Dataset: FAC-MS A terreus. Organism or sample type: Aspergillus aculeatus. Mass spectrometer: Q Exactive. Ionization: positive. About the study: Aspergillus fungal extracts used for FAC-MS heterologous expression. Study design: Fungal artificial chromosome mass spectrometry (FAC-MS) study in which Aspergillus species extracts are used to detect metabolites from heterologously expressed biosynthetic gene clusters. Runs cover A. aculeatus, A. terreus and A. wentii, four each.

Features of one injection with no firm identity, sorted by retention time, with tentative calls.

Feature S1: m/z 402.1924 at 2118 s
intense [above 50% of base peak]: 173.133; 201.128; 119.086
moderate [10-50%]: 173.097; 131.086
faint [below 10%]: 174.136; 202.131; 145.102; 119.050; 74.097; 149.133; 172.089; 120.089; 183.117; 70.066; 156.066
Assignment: By mass alone: 173.133 C13H17+, 145.102 C11H13+, 131.086 C10H11+, 119.086 C9H11+, 74.097 C4H12N+.

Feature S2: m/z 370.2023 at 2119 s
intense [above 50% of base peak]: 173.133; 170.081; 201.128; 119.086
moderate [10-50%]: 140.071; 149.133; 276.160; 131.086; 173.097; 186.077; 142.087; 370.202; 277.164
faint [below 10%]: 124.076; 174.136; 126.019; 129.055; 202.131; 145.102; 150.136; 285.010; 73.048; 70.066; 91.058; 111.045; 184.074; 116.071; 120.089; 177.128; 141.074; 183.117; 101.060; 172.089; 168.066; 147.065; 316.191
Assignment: By mass alone: 173.133 C13H17+, 145.102 C11H13+, 131.086 C10H11+, 129.055 C6H9O3+, 126.019 C5H4NO3+, 124.076 C7H10NO+, 119.086 C9H11+, 70.066 C4H8N+.

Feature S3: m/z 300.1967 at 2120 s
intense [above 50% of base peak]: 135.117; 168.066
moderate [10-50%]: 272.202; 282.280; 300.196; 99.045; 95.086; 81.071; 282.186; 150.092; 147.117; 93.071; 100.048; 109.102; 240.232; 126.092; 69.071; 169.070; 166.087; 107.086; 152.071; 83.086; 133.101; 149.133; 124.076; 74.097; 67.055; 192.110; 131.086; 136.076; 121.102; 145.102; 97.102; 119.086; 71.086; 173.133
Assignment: By mass alone: 147.117 C11H15+, 126.092 C7H12NO+, 109.102 C8H13+, 99.045 C5H7O2+, 95.086 C7H11+, 93.071 C7H9+, 81.071 C6H9+, 69.071 C5H9+.
